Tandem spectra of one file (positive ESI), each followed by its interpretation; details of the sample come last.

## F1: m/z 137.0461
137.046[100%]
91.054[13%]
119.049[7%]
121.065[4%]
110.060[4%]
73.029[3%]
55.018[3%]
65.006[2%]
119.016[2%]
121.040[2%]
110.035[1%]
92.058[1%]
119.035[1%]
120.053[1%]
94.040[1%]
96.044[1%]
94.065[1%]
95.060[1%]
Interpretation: Ion C5H5N4O+, likely [M+H]+ of C5H4N4O; structure open. RT = 0.3 min

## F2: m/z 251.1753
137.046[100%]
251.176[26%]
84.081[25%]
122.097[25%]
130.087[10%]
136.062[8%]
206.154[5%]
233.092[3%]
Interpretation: Small ions: 130.087 C6H12NO2+, 122.097 C8H12N+, 84.081 C5H10N+. RT = 0.4 min

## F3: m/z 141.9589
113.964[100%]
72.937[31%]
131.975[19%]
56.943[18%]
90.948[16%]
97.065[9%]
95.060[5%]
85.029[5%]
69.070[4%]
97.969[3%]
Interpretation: Likely iron adduct ion: FeC3H4NO2+. RT = 0.5 min

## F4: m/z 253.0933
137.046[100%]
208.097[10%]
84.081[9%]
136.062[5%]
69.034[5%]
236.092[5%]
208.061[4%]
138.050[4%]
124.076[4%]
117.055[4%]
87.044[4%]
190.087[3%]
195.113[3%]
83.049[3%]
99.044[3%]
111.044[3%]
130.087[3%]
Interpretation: Likely Deoxyinosine, O=c1[nH]cnc2c1ncn2C1CC(O)C(CO)O1 or a close isomer (C10H12N4O4, [M+H]+). Class: Purine nucleosides. RT = 0.4 min.
Candidates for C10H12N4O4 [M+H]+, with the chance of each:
Deoxyinosine, O=c1[nH]cnc2c1ncn2C1CC(O)C(CO)O1, p=0.36
other, p=0.64
Annotated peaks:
69.034: C4H5O+
84.081: C5H10N+
124.076: C7H10NO+
137.046: C5H5N4O+

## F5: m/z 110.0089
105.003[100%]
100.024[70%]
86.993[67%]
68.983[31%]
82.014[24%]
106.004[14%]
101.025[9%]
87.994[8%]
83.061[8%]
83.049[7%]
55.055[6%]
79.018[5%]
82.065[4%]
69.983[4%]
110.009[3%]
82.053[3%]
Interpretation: Likely magnesium adduct ion: MgC3H4NO2+. RT = 0.2 min

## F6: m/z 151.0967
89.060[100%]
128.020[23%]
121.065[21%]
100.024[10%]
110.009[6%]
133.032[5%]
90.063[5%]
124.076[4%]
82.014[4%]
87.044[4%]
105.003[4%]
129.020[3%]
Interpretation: Likely Triethylene glycol, OCCOCCOCCO (C6H14O4, [M+H]+). Class: Organooxygen compounds. RT = 0.4 min.
Candidates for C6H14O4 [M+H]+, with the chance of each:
Triethylene glycol, OCCOCCOCCO, p=0.77
other, p=0.23
Annotated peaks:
89.060: C4H9O2+ from *CCOCCO

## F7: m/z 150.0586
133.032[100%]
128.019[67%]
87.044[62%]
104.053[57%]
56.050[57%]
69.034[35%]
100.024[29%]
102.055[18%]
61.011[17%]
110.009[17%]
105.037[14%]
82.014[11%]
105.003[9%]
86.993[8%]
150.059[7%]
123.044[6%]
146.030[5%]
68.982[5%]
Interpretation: Tentatively Methionine, CSCCC(N)C(=O)O (C5H11NO2S, [M+H]+). RT = 0.4 min.
Candidates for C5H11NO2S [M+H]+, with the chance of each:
Methionine, CSCCC(N)C(=O)O, p=0.57
other, p=0.43
Annotated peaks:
56.050: C3H6N+
61.011: C2H5S+
69.034: C4H5O+
87.044: C4H7O2+
102.055: C4H8NO2+
104.053: C4H10NS+
105.037: C4H9OS+
133.032: C5H9O2S+
150.059: C5H12NO2S+ precursor

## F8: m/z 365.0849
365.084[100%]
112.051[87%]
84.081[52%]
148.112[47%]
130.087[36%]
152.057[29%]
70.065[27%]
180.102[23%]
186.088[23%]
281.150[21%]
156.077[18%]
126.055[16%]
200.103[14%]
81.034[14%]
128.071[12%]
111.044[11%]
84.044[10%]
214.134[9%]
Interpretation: Small ions: 156.077 C6H10N3O2+, 148.112 C10H14N+, 130.087 C6H12NO2+, 128.071 C6H10NO2+, 126.055 C6H8NO2+, 112.051 C4H6N3O+, 111.044 C6H7O2+, 84.081 C5H10N+, 84.044 C4H6NO+, 81.034 C5H5O+, 70.065 C4H8N+. RT = 0.3 min

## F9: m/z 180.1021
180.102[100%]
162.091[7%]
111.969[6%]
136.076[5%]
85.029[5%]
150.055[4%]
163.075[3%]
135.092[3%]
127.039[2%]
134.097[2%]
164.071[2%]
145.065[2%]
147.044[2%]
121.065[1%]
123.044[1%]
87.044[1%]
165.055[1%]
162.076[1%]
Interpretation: Neutral losses: NH3 to 163.075, H2O to 162.091, H2O + NH3 to 145.065, CH2O2 to 134.097. Small ions: 136.076 C8H10NO+, 135.092 C8H11N2+, 134.097 C9H12N+, 123.044 C7H7O2+, 121.065 C8H9O+, 87.044 C4H7O2+, 85.029 C4H5O2+. RT = 0.5 min

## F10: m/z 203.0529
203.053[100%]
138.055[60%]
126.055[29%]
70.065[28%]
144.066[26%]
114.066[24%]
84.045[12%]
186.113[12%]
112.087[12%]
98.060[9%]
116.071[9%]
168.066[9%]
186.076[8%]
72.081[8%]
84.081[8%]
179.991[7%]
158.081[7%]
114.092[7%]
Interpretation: Small ions: 138.055 C7H8NO2+, 126.055 C6H8NO2+, 98.060 C5H8NO+, 84.045 C4H6NO+. RT = 0.3 min

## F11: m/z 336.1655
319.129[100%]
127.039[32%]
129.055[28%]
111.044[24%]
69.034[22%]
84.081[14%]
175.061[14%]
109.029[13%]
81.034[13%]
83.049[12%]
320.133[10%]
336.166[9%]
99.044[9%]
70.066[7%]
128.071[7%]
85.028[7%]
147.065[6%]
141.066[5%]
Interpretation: Ion C14H26NO8+, likely [M+NH4]+ of C14H22O8; structure open. RT = 0.4 min.
Annotated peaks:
69.034: C4H5O+
81.034: C5H5O+
83.049: C5H7O+
85.028: C4H5O2+
99.044: C5H7O2+
109.029: C6H5O2+
111.044: C6H7O2+
127.039: C6H7O3+
129.055: C6H9O3+
147.065: C6H11O4+
175.061: C7H11O5+
336.166: C14H26NO8+ precursor

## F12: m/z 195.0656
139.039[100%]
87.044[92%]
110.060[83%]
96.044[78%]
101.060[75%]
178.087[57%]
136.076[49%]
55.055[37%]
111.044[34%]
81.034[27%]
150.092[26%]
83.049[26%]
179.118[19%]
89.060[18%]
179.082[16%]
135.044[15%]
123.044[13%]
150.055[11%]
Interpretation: Ion formula probably C10H11O4+. RT = 0.4 min

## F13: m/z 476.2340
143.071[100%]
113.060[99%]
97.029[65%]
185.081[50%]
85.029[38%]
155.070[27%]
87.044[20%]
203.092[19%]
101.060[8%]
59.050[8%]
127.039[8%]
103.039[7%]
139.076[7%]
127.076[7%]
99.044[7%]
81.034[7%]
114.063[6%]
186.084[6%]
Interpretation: Ion C18H38NO13+, likely [M+NH4]+ of C18H34O13; structure open. RT = 0.5 min.
Annotated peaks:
59.050: C3H7O+
81.034: C5H5O+
85.029: C4H5O2+
87.044: C4H7O2+
97.029: C5H5O2+
99.044: C5H7O2+
101.060: C5H9O2+
103.039: C4H7O3+
113.060: C6H9O2+
127.039: C6H7O3+
127.076: C7H11O2+
139.076: C8H11O2+
143.071: C7H11O3+
155.070: C8H11O3+
185.081: C9H13O4+
203.092: C9H15O5+

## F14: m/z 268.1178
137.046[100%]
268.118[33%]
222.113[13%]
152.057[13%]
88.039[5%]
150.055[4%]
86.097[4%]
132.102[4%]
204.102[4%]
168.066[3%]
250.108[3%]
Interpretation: Ion formula probably C13H18NO5+. The call may need more than this one scan. RT = 0.4 min

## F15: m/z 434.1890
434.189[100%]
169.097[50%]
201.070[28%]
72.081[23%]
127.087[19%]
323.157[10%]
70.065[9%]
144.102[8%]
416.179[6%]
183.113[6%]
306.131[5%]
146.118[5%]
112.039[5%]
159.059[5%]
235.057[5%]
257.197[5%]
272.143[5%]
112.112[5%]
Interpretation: Ion C17H32N5O4S2+, likely [M+H]+ of C17H31N5O4S2; structure open. Class: Carboxylic acids and derivatives. RT = 0.4 min.
Annotated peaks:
70.065: C4H8N+
72.081: C4H10N+
112.039: C5H6NO2+
112.112: C7H14N+
127.087: C6H11N2O+
144.102: C7H14NO2+
146.118: C7H16NO2+
159.059: C6H11N2OS+
169.097: C8H13N2O2+
183.113: C9H15N2O2+
257.197: C12H25N4O2+
272.143: C12H22N3O2S+
306.131: C12H24N3O2S2+
323.157: C12H27N4O2S2+
416.179: C17H30N5O3S2+
434.189: C17H32N5O4S2+ precursor

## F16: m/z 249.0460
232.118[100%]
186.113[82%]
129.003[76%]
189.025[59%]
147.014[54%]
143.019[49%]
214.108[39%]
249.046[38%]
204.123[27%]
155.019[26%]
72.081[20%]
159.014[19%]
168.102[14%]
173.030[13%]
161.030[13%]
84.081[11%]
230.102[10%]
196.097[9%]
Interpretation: Neutral losses: C2H4O2 to 189.025. RT = 0.2 min

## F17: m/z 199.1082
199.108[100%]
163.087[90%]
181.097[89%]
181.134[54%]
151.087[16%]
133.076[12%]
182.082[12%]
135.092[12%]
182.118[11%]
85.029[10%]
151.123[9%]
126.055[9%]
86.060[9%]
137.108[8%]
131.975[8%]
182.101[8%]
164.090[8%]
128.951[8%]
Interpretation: Ion C9H15N2O3+, likely [M+H]+ of C9H14N2O3; structure open. RT = 0.4 min.
Candidates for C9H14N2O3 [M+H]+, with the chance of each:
2-Methyl-3-(2',3',4'-trihydroxybutyl)pyrazine, Cc1nccnc1CC(O)C(O)CO, p=0.08
4-(6-methylpyrazin-2-yl)butane-1,2,3-triol, Cc1cncc(CC(O)C(O)CO)n1, p=0.04
other, p=0.88
Annotated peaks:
85.029: C4H5O2+
86.060: C4H8NO+
126.055: C6H8NO2+
133.076: C8H9N2+
135.092: C8H11N2+
137.108: C8H13N2+
151.087: C8H11N2O+
163.087: C9H11N2O+
181.097: C9H13N2O2+
182.082: C9H12NO3+
199.108: C9H15N2O3+ precursor

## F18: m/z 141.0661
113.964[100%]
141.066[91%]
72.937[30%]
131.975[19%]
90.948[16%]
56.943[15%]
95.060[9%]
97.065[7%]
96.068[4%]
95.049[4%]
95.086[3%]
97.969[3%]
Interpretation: Ion formula probably C6H9N2O2+. Some main peaks are unassigned, so the spectrum may be mixed. RT = 0.4 min

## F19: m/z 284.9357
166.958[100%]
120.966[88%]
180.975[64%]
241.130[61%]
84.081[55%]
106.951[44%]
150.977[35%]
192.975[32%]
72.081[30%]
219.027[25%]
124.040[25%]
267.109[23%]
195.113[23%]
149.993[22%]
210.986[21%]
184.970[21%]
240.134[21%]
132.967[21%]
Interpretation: Likely inorganic or metal-containing ion. This scan alone may not settle the call. RT = 0.2 min

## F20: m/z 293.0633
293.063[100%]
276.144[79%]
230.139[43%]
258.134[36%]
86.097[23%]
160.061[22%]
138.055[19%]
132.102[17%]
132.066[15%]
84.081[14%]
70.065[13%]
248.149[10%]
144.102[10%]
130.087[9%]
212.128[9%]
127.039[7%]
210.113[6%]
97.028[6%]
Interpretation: Small ions: 160.061 C6H10NO4+, 144.102 C7H14NO2+, 138.055 C7H8NO2+, 132.102 C6H14NO2+, 132.066 C5H10NO3+, 130.087 C6H12NO2+, 127.039 C6H7O3+, 97.028 C5H5O2+, 86.097 C5H12N+, 84.081 C5H10N+, 70.065 C4H8N+. RT = 0.3 min

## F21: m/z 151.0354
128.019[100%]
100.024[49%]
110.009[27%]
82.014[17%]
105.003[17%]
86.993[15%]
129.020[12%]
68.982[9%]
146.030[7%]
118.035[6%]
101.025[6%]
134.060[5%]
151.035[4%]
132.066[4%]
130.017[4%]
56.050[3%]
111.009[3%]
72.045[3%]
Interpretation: Likely magnesium adduct ion: MgC5H7N2O2+. RT = 0.2 min

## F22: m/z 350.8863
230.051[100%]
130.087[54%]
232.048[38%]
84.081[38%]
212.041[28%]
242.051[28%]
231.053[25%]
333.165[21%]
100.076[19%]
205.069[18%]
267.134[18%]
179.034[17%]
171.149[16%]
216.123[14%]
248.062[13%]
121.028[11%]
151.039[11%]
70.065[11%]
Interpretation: Likely inorganic or metal-containing ion. This scan alone may not settle the call. RT = 0.3 min

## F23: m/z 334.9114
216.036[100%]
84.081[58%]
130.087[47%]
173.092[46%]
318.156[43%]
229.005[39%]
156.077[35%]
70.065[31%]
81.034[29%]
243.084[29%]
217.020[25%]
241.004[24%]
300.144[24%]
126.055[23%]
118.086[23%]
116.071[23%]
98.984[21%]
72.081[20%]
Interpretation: Small ions: 130.087 C6H12NO2+, 126.055 C6H8NO2+, 118.086 C5H12NO2+, 116.071 C5H10NO2+, 84.081 C5H10N+, 81.034 C5H5O+, 72.081 C4H10N+, 70.065 C4H8N+. RT = 0.3 min

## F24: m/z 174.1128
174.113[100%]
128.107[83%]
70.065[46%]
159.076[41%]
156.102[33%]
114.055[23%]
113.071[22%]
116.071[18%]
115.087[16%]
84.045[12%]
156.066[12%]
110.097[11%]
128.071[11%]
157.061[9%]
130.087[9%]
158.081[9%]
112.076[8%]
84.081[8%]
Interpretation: Ion C8H16NO3+, likely [M+H]+ of C8H15NO3; structure open. RT = 0.3 min.
Annotated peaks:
70.065: C4H8N+
84.045: C4H6NO+
84.081: C5H10N+
110.097: C7H12N+
112.076: C6H10NO+
114.055: C5H8NO2+
116.071: C5H10NO2+
128.071: C6H10NO2+
128.107: C7H14NO+
130.087: C6H12NO2+
156.102: C8H14NO2+
158.081: C7H12NO3+
174.113: C8H16NO3+ precursor

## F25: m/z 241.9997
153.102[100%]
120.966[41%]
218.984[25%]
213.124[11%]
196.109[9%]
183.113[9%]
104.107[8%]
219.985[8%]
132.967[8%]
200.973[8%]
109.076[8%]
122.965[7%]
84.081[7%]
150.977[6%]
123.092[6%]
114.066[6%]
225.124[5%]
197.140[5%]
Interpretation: Likely inorganic or metal-containing ion. This scan alone may not settle the call. RT = 0.2 min

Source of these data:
Organism or sample type: Homo sapiens
Acquired on: Q Exactive
Study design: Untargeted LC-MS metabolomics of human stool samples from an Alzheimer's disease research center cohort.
This injection: material: stool
Study: U19 Stanford ADRC Samples
MassIVE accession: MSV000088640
